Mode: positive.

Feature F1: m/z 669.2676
169.0984 = 0.108, 209.1264 = 0.044, 227.1424 = 0.242, 228.1432 = 0.098, 287.1610 = 0.054 C16H24NaO3+, 337.1030 = 0.130, 353.0964 = 0.077, 353.1912 = 0.070, 369.1637 = 0.062, 429.1830 = 0.159, 489.2029 = 0.163 C22H33O12+, 490.2029 = 0.053, 549.2258 = 0.379 C24H37O14+, 550.2320 = 0.089, 609.2480 = 0.699 C28H42NaO13+ (C2H4O2 lost), 610.2521 = 0.237, 611.2546 = 0.075, 669.2674 = 1.000
Interpretation: Best ion formula, uncertain: C30H46NaO15+. A better scan would help confirm this. Estimated probability 0.68. RT 5.3 min.

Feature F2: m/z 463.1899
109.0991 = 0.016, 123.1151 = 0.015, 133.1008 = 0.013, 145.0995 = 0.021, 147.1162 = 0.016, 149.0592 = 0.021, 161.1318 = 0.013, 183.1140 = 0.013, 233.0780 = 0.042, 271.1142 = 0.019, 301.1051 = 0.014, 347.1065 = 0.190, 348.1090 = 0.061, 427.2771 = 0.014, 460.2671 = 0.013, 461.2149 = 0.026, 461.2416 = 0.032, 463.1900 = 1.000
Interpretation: Best ion formula, uncertain: C22H32NaO9+. A better scan would help confirm this. RT 5.3 min.

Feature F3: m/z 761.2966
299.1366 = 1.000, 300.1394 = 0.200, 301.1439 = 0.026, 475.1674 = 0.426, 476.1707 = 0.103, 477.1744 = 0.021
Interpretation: [M+H]+ of C39H44N4O12; a weak lead is Bilirubin glucuronide, C=CC1=C(C)C(=Cc2[nH]c(Cc3[nH]c(C=C4NC(=O)C(C)=C4C=C)c(C)c3CCC(=O)O)c(CCC(=O)OC3OC(C(=O)O)C(O)C(O)C3O)c2C)NC1=O or something close to it. Class: Tetrapyrroles and derivatives. Estimated probability 0.53. RT 5.4 min.
Chance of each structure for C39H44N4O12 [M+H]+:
  23% Bilirubin glucuronide, C=CC1=C(C)C(=Cc2[nH]c(Cc3[nH]c(C=C4NC(=O)C(C)=C4C=C)c(C)c3CCC(=O)O)c(CCC(=O)OC3OC(C(=O)O)C(O)C(O)C3O)c2C)NC1=O
  21% mono(glucosyluronic acid)bilirubin, C=CC1=C(C)C(=Cc2[nH]c(Cc3[nH]c(C=C4NC(=O)C(C)=C4C=C)c(C)c3CCC(=O)OC3OC(C(=O)O)C(O)C(O)C3O)c(CCC(=O)O)c2C)NC1=O
  3% C=CC1=C(C)C(=Cc2[nH]c(Cc3[nH]c(C=C4NC(=O)C(C)=C4C=C)c(C)c3CCC(=O)O)c(CCC(=O)OC3C(O)C(O)OC(C(=O)O)C3O)c2C)NC1=O
  3% C=CC1=C(C)C(=Cc2[nH]c(Cc3[nH]c(C=C4NC(=O)C(C)=C4C=C)c(C)c3CCC(=O)O)c(CCC(=O)OC3C(O)OC(C(=O)O)C(O)C3O)c2C)NC1=O
  50% none of these

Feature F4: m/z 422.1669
180.9847 = 0.028, 206.0808 = 0.040 C11H12NO3+, 235.0848 = 0.023, 263.0781 = 1.000, 264.0830 = 0.173, 281.0908 = 0.315 C16H13N2O3+, 282.0938 = 0.061, 291.0738 = 0.055, 309.0838 = 0.328, 310.0847 = 0.064, 419.2345 = 0.034, 420.2421 = 0.024, 422.1661 = 0.068
Interpretation: Likely formula C23H23N3O5 ([M+H]+, ion C23H24N3O5+). A better scan would help confirm this. Estimated probability 0.82. RT 5.4 min.
Chance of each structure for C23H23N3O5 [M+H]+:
  9% CC(C)CC(NC(=O)c1cc2c([nH]c3ccccc32)c(-c2ccc(CO)o2)n1)C(=O)O (in silico)
  7% CCC(C)C(NC(=O)c1cc2c([nH]c3ccccc32)c(-c2ccc(CO)o2)n1)C(=O)O (in silico)
  84% none of these

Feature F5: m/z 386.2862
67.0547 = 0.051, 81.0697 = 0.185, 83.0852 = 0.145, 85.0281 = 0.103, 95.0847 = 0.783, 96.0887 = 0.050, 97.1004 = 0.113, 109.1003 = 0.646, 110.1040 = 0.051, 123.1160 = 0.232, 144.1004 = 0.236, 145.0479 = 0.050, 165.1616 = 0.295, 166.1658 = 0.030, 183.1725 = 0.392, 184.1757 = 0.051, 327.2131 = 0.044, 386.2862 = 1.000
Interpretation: By mass alone: 97.1004 C7H13+, 83.0852 C6H11+. RT 5.5 min.

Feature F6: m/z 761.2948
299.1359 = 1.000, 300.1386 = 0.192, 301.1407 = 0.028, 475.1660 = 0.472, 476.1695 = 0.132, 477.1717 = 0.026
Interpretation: [M+H]+ of C39H44N4O12; a weak lead is Bilirubin glucuronide, C=CC1=C(C)C(=Cc2[nH]c(Cc3[nH]c(C=C4NC(=O)C(C)=C4C=C)c(C)c3CCC(=O)O)c(CCC(=O)OC3OC(C(=O)O)C(O)C(O)C3O)c2C)NC1=O or something close to it. Class: Tetrapyrroles and derivatives. Estimated probability 0.53. RT 5.5 min.
Chance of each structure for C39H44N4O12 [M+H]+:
  23% Bilirubin glucuronide, C=CC1=C(C)C(=Cc2[nH]c(Cc3[nH]c(C=C4NC(=O)C(C)=C4C=C)c(C)c3CCC(=O)O)c(CCC(=O)OC3OC(C(=O)O)C(O)C(O)C3O)c2C)NC1=O
  21% mono(glucosyluronic acid)bilirubin, C=CC1=C(C)C(=Cc2[nH]c(Cc3[nH]c(C=C4NC(=O)C(C)=C4C=C)c(C)c3CCC(=O)OC3OC(C(=O)O)C(O)C(O)C3O)c(CCC(=O)O)c2C)NC1=O
  3% C=CC1=C(C)C(=Cc2[nH]c(Cc3[nH]c(C=C4NC(=O)C(C)=C4C=C)c(C)c3CCC(=O)O)c(CCC(=O)OC3C(O)C(O)OC(C(=O)O)C3O)c2C)NC1=O
  3% C=CC1=C(C)C(=Cc2[nH]c(Cc3[nH]c(C=C4NC(=O)C(C)=C4C=C)c(C)c3CCC(=O)O)c(CCC(=O)OC3C(O)OC(C(=O)O)C(O)C3O)c2C)NC1=O
  50% none of these

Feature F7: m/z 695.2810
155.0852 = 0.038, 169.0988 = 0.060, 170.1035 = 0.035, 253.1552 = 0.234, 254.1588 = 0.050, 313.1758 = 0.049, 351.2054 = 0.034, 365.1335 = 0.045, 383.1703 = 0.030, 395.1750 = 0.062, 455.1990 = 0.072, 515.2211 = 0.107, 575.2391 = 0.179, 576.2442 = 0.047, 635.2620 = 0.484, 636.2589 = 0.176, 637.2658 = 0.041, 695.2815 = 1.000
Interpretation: Precursor loses C2H4O2 to 635.2620, C6H12O6 to 515.2211. RT 5.5 min.

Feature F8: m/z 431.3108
105.0319 = 0.067, 105.0707 = 0.087 C8H9+, 119.0836 = 0.077, 121.0957 = 0.064, 133.0635 = 1.000 C9H9O+, 134.0670 = 0.169, 145.0975 = 0.101, 147.1152 = 0.085, 157.1017 = 0.063 C12H13+, 159.1166 = 0.092 C12H15+, 177.1207 = 0.069, 197.1284 = 0.068, 291.1489 = 0.066, 297.1301 = 0.084, 367.2944 = 0.061, 387.2344 = 0.063, 413.3072 = 0.176 C27H41O3+ (H2O lost), 429.2760 = 0.306
Interpretation: Best ion formula, uncertain: C27H43O4+. A better scan would help confirm this. Estimated probability 0.85. RT 5.6 min.

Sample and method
Organism: Homo sapiens
Acquired on: maXis
Preparation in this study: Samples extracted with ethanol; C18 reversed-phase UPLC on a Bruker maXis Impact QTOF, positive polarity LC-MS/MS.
Clinical group: healthy late preterm infant
Material: feces
Method: C18 RP-UPLC maXis Impact positive mode
